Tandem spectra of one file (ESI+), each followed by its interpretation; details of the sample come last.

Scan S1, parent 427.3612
strong (>30%): 427.358 [precursor]
medium (5-30%): 109.100 [C8H13+] 133.102 [C10H13+] 145.101 [C11H13+] 147.117 161.132 [C12H17+] 191.107 [C12H15O2+] 203.180 [C15H23+] 207.138 [C13H19O2+] 222.113 240.124 278.175 409.344 [C29H45O+ (H2O lost)] 425.378
Call: Tentative composition C29H47O2+. Retention 10.5 min.

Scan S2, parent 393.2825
strong (>30%): 393.281 [precursor]
medium (5-30%): 95.086 [C7H11+] 105.070 [C8H9+] 107.085 [C8H11+] 109.102 [C8H13+] 121.101 133.102 [C10H13+] 135.117 [C10H15+] 145.102 [C11H13+] 149.024 191.106 [C12H15O2+] 201.167 203.179 [C15H23+ (C12H14O2 lost)] 347.272 [C26H35+ (CH2O2 lost)]
Call: Tentative composition C27H37O2+. Another ion of the same compound would help confirm this. Retention 10.5 min.

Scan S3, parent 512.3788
strong (>30%): 145.101 [C11H13+] 191.107 [C12H15O2+]
medium (5-30%): 91.054 [C7H7+] 97.065 [C6H9O+] 135.080 [C9H11O+] 146.105 147.116 173.099 192.111 209.118 [C12H17O3+] 248.130 [C14H18NO3+] 269.226 [C20H29+] 287.237 [C20H31O+] 322.200 [C18H28NO4+ (C14H22 lost)]
Call: Likely formula C32H46O4 ([M+NH4]+, ion C32H50NO4+). Retention 10.5 min.

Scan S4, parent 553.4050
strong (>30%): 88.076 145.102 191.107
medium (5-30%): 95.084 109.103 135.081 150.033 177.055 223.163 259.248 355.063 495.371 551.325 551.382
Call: Low-mass fragments fit 109.103 C8H13+, 88.076 C4H10NO+. Formula: undetermined. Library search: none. Retention 10.5 min.

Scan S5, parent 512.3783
strong (>30%): 145.101 [C11H13+] 191.108 [C12H15O2+]
medium (5-30%): 91.055 [C7H7+] 97.066 [C6H9O+] 135.081 [C9H11O+] 146.104 147.118 173.097 [C12H13O+] 192.111 209.117 [C12H17O3+] 248.131 269.227 [C20H29+] 287.238 [C20H31O+] 322.200 [C18H28NO4+ (C14H22 lost)]
Call: Likely formula C32H46O4 ([M+NH4]+, ion C32H50NO4+). Retention 10.5 min.

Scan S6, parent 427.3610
strong (>30%): 203.180 [C15H23+] 427.358 [precursor]
medium (5-30%): 95.086 [C7H11+] 109.102 [C8H13+] 133.102 [C10H13+] 135.116 [C10H15+] 145.101 [C11H13+] 147.116 161.133 [C12H17+] 207.139 [C13H19O2+] 222.112 247.206 [C17H27O+ (C12H20O lost)] 409.347 [C29H45O+ (H2O lost)] 425.379
Call: Likely formula C29H46O2 ([M+H]+, ion C29H47O2+). Retention 10.6 min.

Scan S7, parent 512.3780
strong (>30%): 145.101 [C11H13+] 191.107 [C12H15O2+]
medium (5-30%): 91.055 [C7H7+] 97.065 [C6H9O+] 135.046 [C8H7O2+] 146.105 147.117 173.096 [C12H13O+] 192.112 209.120 248.128 [C14H18NO3+] 269.227 [C20H29+] 287.236 [C20H31O+] 322.201 [C18H28NO4+ (C14H22 lost)]
Call: Likely formula C32H46O4 ([M+NH4]+, ion C32H50NO4+). Retention 10.6 min.

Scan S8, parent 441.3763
strong (>30%): 441.374 [precursor]
medium (5-30%): 95.087 [C7H11+] 149.133 161.132 [C12H17+] 175.149 [C13H19+] 187.147 [C14H19+] 191.178 [C14H23+] 203.179 [C15H23+] 229.194 [C17H25+] 351.298 369.313 [C26H41O+ (C4H8O lost)] 381.300 423.361 [C30H47O+ (H2O lost)] 424.364
Call: Tentative composition C30H49O2+. Retention 10.6 min.

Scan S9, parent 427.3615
strong (>30%): 109.101 [C8H13+] 123.117 147.116 163.148 [C12H19+] 191.179 [C14H23+] 203.179 [C15H23+] 205.195 [C15H25+] 219.210 [C16H27+] 409.347 [C29H45O+ (H2O lost)] 409.378 425.376 427.358 [precursor]
medium (5-30%): 95.086 [C7H11+] 219.173 [C15H23O+]
Call: Likely formula C29H46O2 ([M+H]+, ion C29H47O2+). This scan alone may not settle the call. Retention 10.7 min.

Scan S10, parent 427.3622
strong (>30%): 95.085 [C7H11+] 109.101 [C8H13+] 123.117 147.117 149.132 161.132 [C12H17+] 191.180 [C14H23+] 203.180 [C15H23+] 219.174 [C15H23O+] 219.210 [C16H27+] 409.348 [C29H45O+ (H2O lost)] 409.381 425.378 427.358 [precursor]
Call: Composition C29H47O2+; not identified further. This scan alone may not settle the call. Retention 10.7 min.
Possible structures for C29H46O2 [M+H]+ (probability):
CC1(C)CCC2C(=O)CC3(C)C(=CCC4C5(C)CCC(O)C(C)(C)C5CCC43C)C2C1: 11%
CC(=O)C(C)CCC(C)C1CCC2(C)C3CCC4C(C)C(=O)CCC45CC35CCC12C: 4%
CC1(C)CCC2(C)CC=C3C4CCC5C(C)(C)C(O)CC(=O)C5(C)C4CCC3(C)C2C1: 4%
something else: 81%

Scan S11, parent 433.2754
strong (>30%): 433.271 [precursor]
medium (5-30%): 173.096 231.099 397.343 415.360
weak (<5%): 107.085 109.100 119.086 [C9H11+] 135.116 145.100 149.131 163.149 [C12H19+] 177.162 415.211
Call: Tentative composition C27H38NaO3+. Another ion of the same compound would help confirm this. Retention 10.7 min.

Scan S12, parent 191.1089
strong (>30%): 145.063 [C10H9O+ (C2H6O lost)] 145.101 [C11H13+ (CH2O2 lost)] 173.096 [C12H13O+ (H2O lost)] 191.106 [precursor]
medium (5-30%): 103.056 [C8H7+ (C4H8O2 lost)] 105.070 [C8H9+ (C4H6O2 lost)] 107.086 [C8H11+ (C4H4O2 lost)] 117.070 [C9H9+ (C3H6O2 lost)] 131.049 [C9H7O+ (C3H8O lost)] 135.117 [C10H15+ (C2O2 lost)] 146.104 149.060 [C9H9O2+ (C3H6 lost)] 155.087 [C12H11+ (2 H2O lost)] 174.098
Call: Likely formula C12H14O2 ([M+H]+, ion C12H15O2+). Retention 10.8 min.
Possible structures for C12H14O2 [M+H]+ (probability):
CCC=Cc1oc(O)c2c1CCC=C2: 13%
something else: 87%

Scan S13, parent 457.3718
strong (>30%): 109.101 [C8H13+] 119.086 [C9H11+] 147.116 149.132 161.133 [C12H17+] 187.148 [C14H19+] 189.126 [C13H17O+] 191.180 [C14H23+] 203.179 [C15H23+] 235.206 [C16H27O+] 423.362 425.378 439.358 [C30H47O2+ (H2O lost)] 441.371
Call: Likely formula C30H48O3 ([M+H]+, ion C30H49O3+). Retention 10.8 min.

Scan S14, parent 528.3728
strong (>30%): 145.101 [C11H13+] 191.106 [C12H15O2+]
medium (5-30%): 91.055 [C7H7+] 105.070 [C8H9+] 119.087 [C9H11+] 134.074 146.103 147.119 161.133 [C12H17+] 173.096 [C12H13O+] 192.110 225.112 [C12H17O4+] 269.227 [C20H29+] 287.236 [C20H31O+]
Call: Tentative composition C32H50NO5+. Retention 10.8 min.

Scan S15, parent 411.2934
strong (>30%): 109.101 [C8H13+] 219.175 [C15H23O+ (C12H16O2 lost)]
medium (5-30%): 95.086 [C7H11+] 110.104 149.131 161.133 [C12H17+] 163.148 [C12H19+] 191.179 [C14H23+] 203.180 [C15H23+] 220.177 393.348 409.346 409.383 411.291 [precursor]
Call: Tentative composition C27H39O3+. Retention 10.8 min.

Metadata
Species: Euphorbia hyssopifolia
Instrument: Maxis II q-TOF
Preparation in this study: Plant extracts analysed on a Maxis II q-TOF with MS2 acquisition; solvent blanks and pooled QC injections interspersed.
Sample metadata: material: stem
Title: Various plant parts
MassIVE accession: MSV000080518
